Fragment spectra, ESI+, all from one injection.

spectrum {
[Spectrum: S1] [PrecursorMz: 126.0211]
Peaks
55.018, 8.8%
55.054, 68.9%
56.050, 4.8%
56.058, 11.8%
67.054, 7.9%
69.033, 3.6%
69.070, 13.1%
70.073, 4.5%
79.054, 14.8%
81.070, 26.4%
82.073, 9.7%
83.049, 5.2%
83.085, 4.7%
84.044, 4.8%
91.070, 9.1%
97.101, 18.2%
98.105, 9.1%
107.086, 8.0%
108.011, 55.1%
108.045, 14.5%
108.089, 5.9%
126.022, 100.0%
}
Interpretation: Neutral losses: H2O to 108.011. Low-mass fragments fit 79.054 C6H7+. Formula: undetermined. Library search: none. Observed at 5.0 min.

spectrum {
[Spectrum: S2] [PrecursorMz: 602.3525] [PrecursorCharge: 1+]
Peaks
81.070, 21.9% C6H9+
85.028, 16.7% C4H5O2+
93.070, 14.1% C7H9+
95.085, 23.5% C7H11+
105.070, 23.7% C8H9+
107.085, 17.4% C8H11+
109.101, 14.1% C8H13+
119.086, 14.6% C9H11+
121.101, 13.6% C9H13+
131.086, 14.0% C10H11+
133.101, 20.3% C10H13+
145.101, 20.1% C11H13+
147.117, 23.2% C11H15+
159.117, 40.8% C12H15+
161.132, 15.4% C12H17+
173.132, 14.0% C13H17+
337.251, 23.6%
355.263, 99.9%
373.273, 100.0% C24H37O3+
391.283, 55.7% C24H39O4+
513.285, 17.2% C30H41O7+
531.298, 21.4%
}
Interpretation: [M+NH4]+ of C30H48O11; a weak lead is CC(CCC(=O)O)C1CCC2C3C(OC4OC(C(=O)O)C(O)C(O)C4O)C(O)C4CC(O)CCC4(C)C3CCC12C or something close to it. Likely class: Steroids and steroid derivatives. Observed at 5.2 min.
Chance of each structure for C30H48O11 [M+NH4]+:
CC(CCC(=O)O)C1CCC2C3C(OC4OC(C(=O)O)C(O)C(O)C4O)C(O)C4CC(O)CCC4(C)C3CCC12C 12%
hyocholate 6-O-(beta-glucuronate), CC(CCC(=O)O)C1CCC2C3C(O)C(OC4OC(C(=O)O)C(O)C(O)C4O)C4CC(O)CCC4(C)C3CCC12C 12%
Cholic acid glucuronide, CC(CCC(=O)O)C1CCC2C3C(O)CC4CC(OC5OC(C(=O)O)C(O)C(O)C5O)CCC4(C)C3CC(O)C12C 3%
CC(CCC(=O)O)C1CCC2C3C(O)C(O)C4CC(OC5OC(C(=O)O)C(O)C(O)C5O)CCC4(C)C3CCC12C (in silico) 3%
not listed 70%

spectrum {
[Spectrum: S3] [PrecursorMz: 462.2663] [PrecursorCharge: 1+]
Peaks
81.070, 15.3% C6H9+
93.070, 13.9% C7H9+
95.085, 11.6% C7H11+
105.070, 21.7% C8H9+
107.085, 13.1% C8H11+
119.085, 20.7% C9H11+
126.022, 87.5% C2H8NO3S+
131.086, 11.0% C10H11+
133.101, 17.4% C10H13+
143.086, 10.7% C11H11+
145.101, 16.7% C11H13+
147.117, 16.6% C11H15+
157.101, 12.0% C12H13+
159.117, 31.2% C12H15+
161.132, 23.9% C12H17+
185.132, 13.1% C14H17+
199.148, 18.1% C15H19+
208.064, 18.0% C7H14NO4S+
213.164, 13.2% C16H21+
319.242, 18.8% C24H31+
337.252, 39.6% C24H33O+
462.267, 100.0% precursor
}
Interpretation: Best ion formula, uncertain: C26H40NO4S+. May be an in-source fragment. Observed at 5.0 min.

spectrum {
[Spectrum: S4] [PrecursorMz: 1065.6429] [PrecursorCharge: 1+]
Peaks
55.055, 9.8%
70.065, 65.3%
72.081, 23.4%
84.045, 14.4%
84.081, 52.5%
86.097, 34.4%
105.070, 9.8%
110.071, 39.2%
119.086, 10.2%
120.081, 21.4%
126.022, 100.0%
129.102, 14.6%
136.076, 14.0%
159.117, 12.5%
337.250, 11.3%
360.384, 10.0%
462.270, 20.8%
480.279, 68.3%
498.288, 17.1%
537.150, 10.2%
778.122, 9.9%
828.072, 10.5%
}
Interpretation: Low-mass fragments fit 159.117 C12H15+, 136.076 C8H10NO+, 129.102 C6H13N2O+, 120.081 C8H10N+, 110.071 C5H8N3+, 105.070 C8H9+, 86.097 C5H12N+, 84.081 C5H10N+, 84.045 C4H6NO+, 72.081 C4H10N+, 70.065 C4H8N+, 55.055 C4H7+. Formula: undetermined. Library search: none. Observed at 5.2 min.

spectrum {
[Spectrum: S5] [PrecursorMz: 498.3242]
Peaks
67.054, 5.6% C5H7+
81.070, 7.5% C6H9+
93.070, 5.7% C7H9+
95.085, 8.7% C7H11+
105.070, 10.9% C8H9+
107.085, 6.6% C8H11+
108.011, 7.1% C2H6NO2S+
119.086, 6.0% C9H11+
126.022, 100.0% C2H8NO3S+
131.085, 6.3% C10H11+
133.101, 6.4% C10H13+
145.101, 6.5% C11H13+
147.117, 6.7% C11H15+
157.101, 5.7% C12H13+
159.117, 14.9% C12H15+
161.132, 5.7% C12H17+
173.133, 6.5% C13H17+
319.242, 5.0% C24H31+
337.252, 10.8% C24H33O+
355.263, 12.3% C24H35O2+
462.259, 11.9%
480.277, 46.7%
}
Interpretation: Best ion formula, uncertain: C27H48NO5S+. Observed at 5.1 min.
Chance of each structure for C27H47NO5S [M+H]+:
CC(CCC(=O)NCCS(=O)(=O)O)C1CCC2C3CC(C)C4CC(O)CCC4(C)C3CCC12C 5%
CC1CCC2(C)C(C1)CC(O)C1C2CCC2(C)C(C(C)CCC(=O)NCCS(=O)(=O)O)CCC12 4%
COC1CCC2(C)C(CCC3C2CCC2(C)C(C(C)CCC(=O)NCCS(=O)(=O)O)CCC32)C1 (in silico) 4%
CC1CC2CC(O)CCC2(C)C2CCC3(C)C(C(C)CCC(=O)NCCS(=O)(=O)O)CCC3C12 (in silico) 4%
CC(CCC(=O)NCCS(=O)(=O)O)C1CCC2C1(C)CCC1C3(C)CCCCC3CC(O)C12C 4%
not listed 79%

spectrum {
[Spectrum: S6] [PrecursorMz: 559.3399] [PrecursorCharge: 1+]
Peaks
81.070, 12.9% C6H9+
91.071, 10.5%
95.085, 7.5% C7H11+
105.070, 11.4% C8H9+
108.011, 7.0% C2H6NO2S+
119.085, 10.3% C9H11+
121.101, 11.0% C9H13+
126.022, 100.0% C2H8NO3S+
128.018, 12.1%
145.102, 8.0% C11H13+
159.116, 10.9% C12H15+
161.132, 10.8% C12H17+
173.132, 7.1% C13H17+
184.919, 6.8%
337.252, 11.8% C16H37N2O3S+
418.098, 6.7%
462.268, 26.0% C26H40NO4S+
463.273, 7.3%
480.275, 57.9%
481.280, 22.0%
482.275, 14.7%
498.289, 7.9% C26H44NO6S+
}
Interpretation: Best ion formula, uncertain: C28H51N2O7S+. This ion alone may not settle the call. Observed at 5.0 min.

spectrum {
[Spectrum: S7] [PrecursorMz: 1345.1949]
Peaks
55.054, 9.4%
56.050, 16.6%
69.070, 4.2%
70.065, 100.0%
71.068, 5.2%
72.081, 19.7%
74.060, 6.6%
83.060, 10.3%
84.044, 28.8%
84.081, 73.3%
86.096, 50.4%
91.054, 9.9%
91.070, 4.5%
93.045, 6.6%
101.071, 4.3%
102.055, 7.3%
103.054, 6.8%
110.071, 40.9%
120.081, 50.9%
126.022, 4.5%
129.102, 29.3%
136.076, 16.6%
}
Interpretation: Low-mass fragments fit 136.076 C8H10NO+, 129.102 C6H13N2O+, 120.081 C8H10N+, 110.071 C5H8N3+, 103.054 C8H7+, 102.055 C4H8NO2+, 93.045 C5H5N2+, 91.054 C7H7+, 86.096 C5H12N+, 84.081 C5H10N+, 84.044 C4H6NO+, 83.060 C4H7N2+, 74.060 C3H8NO+, 72.081 C4H10N+, 70.065 C4H8N+, 56.050 C3H6N+, 55.054 C4H7+. Formula: undetermined. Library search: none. Observed at 4.9 min.

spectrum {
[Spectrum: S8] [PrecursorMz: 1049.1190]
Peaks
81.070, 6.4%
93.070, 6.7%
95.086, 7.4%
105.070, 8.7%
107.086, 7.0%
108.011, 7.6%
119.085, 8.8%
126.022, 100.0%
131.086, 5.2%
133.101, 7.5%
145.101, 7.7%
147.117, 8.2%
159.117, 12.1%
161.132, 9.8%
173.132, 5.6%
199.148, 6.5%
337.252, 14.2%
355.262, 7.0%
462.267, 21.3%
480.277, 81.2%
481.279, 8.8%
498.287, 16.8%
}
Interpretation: Low-mass fragments fit 173.132 C13H17+, 161.132 C12H17+, 159.117 C12H15+, 147.117 C11H15+, 145.101 C11H13+, 133.101 C10H13+, 131.086 C10H11+, 119.085 C9H11+, 107.086 C8H11+, 105.070 C8H9+, 95.086 C7H11+, 93.070 C7H9+, 81.070 C6H9+. Formula: undetermined. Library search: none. Observed at 5.1 min.

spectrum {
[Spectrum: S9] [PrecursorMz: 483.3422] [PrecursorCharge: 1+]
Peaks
67.054, 12.2% C5H7+
76.039, 15.5% C2H6NO2+
81.070, 17.4% C6H9+
93.070, 17.5% C7H9+
95.085, 20.1% C7H11+
105.070, 17.5% C8H9+
107.085, 13.8% C8H11+
119.085, 16.3% C9H11+
126.022, 64.4%
127.026, 10.9%
128.018, 100.0%
133.101, 11.9% C10H13+
145.101, 14.4% C11H13+
147.117, 16.8% C11H15+
159.117, 21.5% C12H15+
161.133, 16.0% C12H17+
337.252, 20.6% C24H33O+
338.255, 16.1% C16H36NO6+
355.263, 11.7% C24H35O2+
430.294, 37.2% C26H40NO4+
464.270, 28.3%
465.270, 22.1%
}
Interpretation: Best ion formula, uncertain: C26H47N2O6+. Likely class: Steroids and steroid derivatives. Observed at 5.3 min.

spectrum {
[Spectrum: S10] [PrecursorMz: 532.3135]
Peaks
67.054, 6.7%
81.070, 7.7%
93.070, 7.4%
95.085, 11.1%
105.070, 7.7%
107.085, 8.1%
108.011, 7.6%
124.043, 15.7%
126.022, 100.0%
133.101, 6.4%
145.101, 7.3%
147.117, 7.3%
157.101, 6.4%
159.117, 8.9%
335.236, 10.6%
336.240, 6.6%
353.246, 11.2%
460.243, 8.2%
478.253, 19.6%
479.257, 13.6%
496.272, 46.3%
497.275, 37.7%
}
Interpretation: C26H47N2O7S+; most likely C26H43NO7S as [M+NH4]+. No structure assigned. Likely class: Steroids and steroid derivatives. The selected precursor is its M+1 isotope peak. Observed at 5.3 min.

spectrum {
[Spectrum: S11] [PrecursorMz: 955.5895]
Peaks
70.065, 14.3% C4H8N+
81.070, 5.5% C6H9+
84.081, 11.8% C5H10N+
86.096, 11.4% C5H12N+
93.070, 6.1% C7H9+
105.070, 7.0% C8H9+
110.071, 6.5%
119.086, 7.2% C9H11+
120.081, 5.9% C8H10N+
126.022, 100.0% C2H8NO3S+
133.101, 7.0% C10H13+
145.101, 7.0% C11H13+
147.117, 9.3% C11H15+
159.117, 16.1% C12H15+
161.133, 10.0% C12H17+
319.242, 7.1%
337.252, 11.0%
355.262, 6.5% C24H35O2+
462.266, 20.6% C26H40NO4S+
480.277, 87.1% C26H42NO5S+
498.287, 24.4%
516.297, 8.8%
}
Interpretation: C54H87N2O8S2+; most likely C27H43NO4S as [2M+H]+. No structure assigned. This ion alone may not settle the call. Observed at 5.2 min.

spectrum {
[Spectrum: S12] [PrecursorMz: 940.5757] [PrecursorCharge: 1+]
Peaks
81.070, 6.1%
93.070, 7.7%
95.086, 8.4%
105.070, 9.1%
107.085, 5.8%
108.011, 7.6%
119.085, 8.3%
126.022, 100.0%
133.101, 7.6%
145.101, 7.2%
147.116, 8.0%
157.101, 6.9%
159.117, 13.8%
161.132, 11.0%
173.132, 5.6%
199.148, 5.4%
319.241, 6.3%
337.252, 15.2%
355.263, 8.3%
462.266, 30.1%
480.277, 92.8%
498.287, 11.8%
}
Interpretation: Low-mass fragments fit 173.132 C13H17+, 161.132 C12H17+, 159.117 C12H15+, 157.101 C12H13+, 147.116 C11H15+, 145.101 C11H13+, 133.101 C10H13+, 119.085 C9H11+, 107.085 C8H11+, 105.070 C8H9+, 95.086 C7H11+, 93.070 C7H9+, 81.070 C6H9+. Formula: undetermined. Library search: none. Observed at 5.0 min.

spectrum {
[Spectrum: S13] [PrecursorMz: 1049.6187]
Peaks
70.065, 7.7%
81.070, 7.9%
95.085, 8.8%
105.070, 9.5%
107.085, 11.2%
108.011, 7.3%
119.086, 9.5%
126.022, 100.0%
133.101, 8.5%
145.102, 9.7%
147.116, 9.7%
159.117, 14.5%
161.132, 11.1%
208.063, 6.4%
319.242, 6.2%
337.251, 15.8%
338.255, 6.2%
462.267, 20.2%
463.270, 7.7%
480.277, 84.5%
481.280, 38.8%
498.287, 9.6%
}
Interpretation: Low-mass fragments fit 161.132 C12H17+, 159.117 C12H15+, 147.116 C11H15+, 145.102 C11H13+, 133.101 C10H13+, 119.086 C9H11+, 107.085 C8H11+, 105.070 C8H9+, 95.085 C7H11+, 81.070 C6H9+, 70.065 C4H8N+. Formula: undetermined. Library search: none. Observed at 5.0 min.

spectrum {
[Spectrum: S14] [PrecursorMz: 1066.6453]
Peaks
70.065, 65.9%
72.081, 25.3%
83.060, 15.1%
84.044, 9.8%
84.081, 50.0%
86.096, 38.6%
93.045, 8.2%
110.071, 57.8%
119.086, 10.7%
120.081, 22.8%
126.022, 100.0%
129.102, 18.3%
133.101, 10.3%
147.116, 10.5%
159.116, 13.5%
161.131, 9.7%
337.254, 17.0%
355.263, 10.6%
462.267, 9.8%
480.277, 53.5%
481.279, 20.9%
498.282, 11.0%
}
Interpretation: Low-mass fragments fit 159.116 C12H15+, 147.116 C11H15+, 133.101 C10H13+, 129.102 C6H13N2O+, 120.081 C8H10N+, 110.071 C5H8N3+, 93.045 C5H5N2+, 86.096 C5H12N+, 84.081 C5H10N+, 84.044 C4H6NO+, 83.060 C4H7N2+, 72.081 C4H10N+, 70.065 C4H8N+. Formula: undetermined. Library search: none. Observed at 5.0 min.

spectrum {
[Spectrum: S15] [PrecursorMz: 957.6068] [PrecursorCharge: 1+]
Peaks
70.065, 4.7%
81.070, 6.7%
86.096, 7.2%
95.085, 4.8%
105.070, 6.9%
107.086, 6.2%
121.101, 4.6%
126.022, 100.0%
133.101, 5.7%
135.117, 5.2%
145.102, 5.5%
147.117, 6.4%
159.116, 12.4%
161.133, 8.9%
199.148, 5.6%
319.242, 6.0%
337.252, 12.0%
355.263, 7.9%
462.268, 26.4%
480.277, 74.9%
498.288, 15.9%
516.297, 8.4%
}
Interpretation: Low-mass fragments fit 161.133 C12H17+, 159.116 C12H15+, 147.117 C11H15+, 145.102 C11H13+, 135.117 C10H15+, 133.101 C10H13+, 107.086 C8H11+, 105.070 C8H9+, 86.096 C5H12N+, 81.070 C6H9+. Formula: undetermined. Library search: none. Observed at 5.2 min.

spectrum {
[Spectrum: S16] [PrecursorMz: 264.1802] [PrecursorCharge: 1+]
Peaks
55.055, 20.5% C4H7+
60.901, 4.4%
67.054, 6.5% C5H7+
69.070, 20.8% C5H9+
79.054, 6.7% C6H7+
83.085, 10.0% C6H11+
97.065, 4.0%
97.101, 27.7% C7H13+
97.112, 4.2%
104.972, 4.7%
110.094, 4.0%
125.096, 34.0% C8H13O+
143.070, 23.6% C7H11O3+
159.907, 4.3%
161.081, 10.5% C7H13O4+
187.104, 5.3%
189.112, 29.2% C9H17O4+
229.143, 100.0% C12H21O4+
242.291, 4.6%
}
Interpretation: [M+NH4]+ of C12H22O5; a weak lead is 9-(3-hydroxypropoxy)-9-oxononanoic acid, O=C(O)CCCCCCCC(=O)OCCCO or something close to it. Observed at 5.0 min.
Chance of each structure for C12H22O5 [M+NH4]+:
9-(3-hydroxypropoxy)-9-oxononanoic acid, O=C(O)CCCCCCCC(=O)OCCCO 31%
9-(2-hydroxypropoxy)-9-oxononanoic acid, CC(O)COC(=O)CCCCCCCC(=O)O 19%
not listed 50%

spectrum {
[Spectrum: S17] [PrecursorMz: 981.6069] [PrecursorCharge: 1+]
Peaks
70.065, 16.7% C4H8N+
76.039, 24.0% C2H6NO2+
81.070, 13.8% C6H9+
86.096, 12.9% C5H12N+
93.070, 13.8% C7H9+
95.085, 12.2% C7H11+
105.070, 16.1% C8H9+
107.086, 11.5% C8H11+
119.085, 10.8% C9H11+
126.022, 100.0% C2H8NO3S+
133.101, 11.3% C10H13+
147.117, 13.4% C11H15+
159.116, 23.0% C12H15+
161.132, 16.1% C12H17+
319.241, 12.2%
337.252, 18.1%
355.261, 12.3% C22H36NaO2+
412.284, 15.8%
430.294, 56.4%
462.267, 30.0%
480.277, 89.1% C26H42NO5S+
498.285, 12.9%
}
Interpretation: Best ion formula, uncertain: C54H90N2NaO8S2+. This ion alone may not settle the call. Observed at 5.3 min.

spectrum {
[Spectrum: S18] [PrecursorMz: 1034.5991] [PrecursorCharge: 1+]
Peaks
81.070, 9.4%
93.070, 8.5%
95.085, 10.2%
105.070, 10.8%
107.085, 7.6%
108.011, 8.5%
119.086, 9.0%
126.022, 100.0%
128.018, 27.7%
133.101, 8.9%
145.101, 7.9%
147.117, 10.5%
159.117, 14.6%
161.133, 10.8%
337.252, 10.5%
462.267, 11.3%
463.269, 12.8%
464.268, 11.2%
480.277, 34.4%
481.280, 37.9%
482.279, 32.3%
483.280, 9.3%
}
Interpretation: Low-mass fragments fit 161.133 C12H17+, 159.117 C12H15+, 147.117 C11H15+, 145.101 C11H13+, 133.101 C10H13+, 119.086 C9H11+, 107.085 C8H11+, 105.070 C8H9+, 95.085 C7H11+, 93.070 C7H9+, 81.070 C6H9+. Formula: undetermined. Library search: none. Observed at 5.1 min.

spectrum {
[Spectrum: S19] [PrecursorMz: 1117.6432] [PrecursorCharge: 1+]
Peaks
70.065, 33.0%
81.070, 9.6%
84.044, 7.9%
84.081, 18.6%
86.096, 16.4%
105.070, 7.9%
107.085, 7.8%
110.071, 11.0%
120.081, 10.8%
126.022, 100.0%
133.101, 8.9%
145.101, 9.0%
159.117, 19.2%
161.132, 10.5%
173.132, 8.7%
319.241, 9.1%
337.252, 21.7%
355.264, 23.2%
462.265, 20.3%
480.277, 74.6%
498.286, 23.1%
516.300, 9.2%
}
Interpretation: Low-mass fragments fit 173.132 C13H17+, 161.132 C12H17+, 159.117 C12H15+, 145.101 C11H13+, 133.101 C10H13+, 120.081 C8H10N+, 110.071 C5H8N3+, 107.085 C8H11+, 105.070 C8H9+, 86.096 C5H12N+, 84.081 C5H10N+, 84.044 C4H6NO+, 81.070 C6H9+, 70.065 C4H8N+. Formula: undetermined. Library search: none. Observed at 5.2 min.

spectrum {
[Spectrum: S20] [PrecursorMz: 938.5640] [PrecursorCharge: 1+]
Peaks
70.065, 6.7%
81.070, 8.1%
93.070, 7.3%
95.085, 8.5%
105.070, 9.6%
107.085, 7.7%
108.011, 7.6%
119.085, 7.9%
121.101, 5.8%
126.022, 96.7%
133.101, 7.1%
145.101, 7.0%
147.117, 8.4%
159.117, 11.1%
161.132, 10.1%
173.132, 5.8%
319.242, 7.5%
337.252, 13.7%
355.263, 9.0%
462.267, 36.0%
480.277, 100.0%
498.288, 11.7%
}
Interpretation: Low-mass fragments fit 173.132 C13H17+, 161.132 C12H17+, 159.117 C12H15+, 147.117 C11H15+, 145.101 C11H13+, 133.101 C10H13+, 121.101 C9H13+, 119.085 C9H11+, 107.085 C8H11+, 105.070 C8H9+, 95.085 C7H11+, 93.070 C7H9+, 81.070 C6H9+, 70.065 C4H8N+. Formula: undetermined. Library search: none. Observed at 5.2 min.

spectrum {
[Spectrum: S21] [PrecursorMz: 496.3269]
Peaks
60.045, 45.5% C2H6NO+
81.070, 14.9% C6H9+
88.039, 15.1% C3H6NO2+
93.070, 15.4% C7H9+
95.085, 18.7% C7H11+
105.070, 17.7% C8H9+
106.050, 96.1% C3H8NO3+
107.085, 13.7% C8H11+
119.085, 12.3% C9H11+
126.022, 100.0%
131.086, 10.9% C10H11+
145.101, 16.3% C11H13+
147.117, 15.2% C11H15+
157.101, 13.4% C12H13+
159.117, 20.4% C12H15+
335.236, 22.4% C24H31O+
337.251, 11.1%
353.247, 18.2% C24H33O2+
442.295, 15.4% C27H40NO4+
460.249, 13.6%
460.305, 45.2% C27H42NO5+
478.261, 16.8%
}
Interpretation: Ion formula C27H46NO7+; adduct and structure open. Likely class: Steroids and steroid derivatives. Observed at 5.1 min.

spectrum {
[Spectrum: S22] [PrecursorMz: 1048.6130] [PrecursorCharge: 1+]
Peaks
70.065, 14.9% C4H8N+
84.081, 14.9% C5H10N+
86.096, 8.0% C5H12N+
95.085, 6.5% C7H11+
105.070, 6.4% C8H9+
108.011, 7.4% C2H6NO2S+
119.085, 6.3% C9H11+
120.081, 6.4% C8H10N+
126.022, 100.0% C2H8NO3S+
133.101, 7.9% C10H13+
145.101, 7.4% C11H13+
147.117, 6.8% C11H15+
159.116, 11.2% C12H15+
161.132, 7.9% C12H17+
199.148, 7.3% C15H19+
337.251, 9.4%
462.267, 17.0%
480.277, 51.3% C26H42NO5S+
481.280, 7.7%
496.271, 16.3%
497.275, 16.3%
498.281, 14.6%
}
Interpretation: Best ion formula, uncertain: C52H94N3O14S2+. This ion alone may not settle the call. Observed at 5.3 min.

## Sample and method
Species: Mus musculus
MS platform: Q Exactive
This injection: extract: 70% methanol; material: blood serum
Title: BAAT knockout mouse metabolome
